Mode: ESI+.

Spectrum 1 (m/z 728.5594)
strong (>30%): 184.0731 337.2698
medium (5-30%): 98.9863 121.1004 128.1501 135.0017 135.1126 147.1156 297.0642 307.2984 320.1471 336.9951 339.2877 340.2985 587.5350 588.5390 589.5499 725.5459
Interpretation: Tentative composition C41H79NO7P+. Confidence 0.57. Eluted at 1.9 min.
Peak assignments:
121.1004 = C9H13+
184.0731 = C5H15NO4P+
307.2984 = C21H39O+
339.2877 = C21H39O3+
340.2985 = C24H38N+

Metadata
MS platform: maXis
Run details: run type: blank; method: C18 reversed-phase, positive ESI, maXis qTOF
Title: Cross Sectional CF Sputum Samples
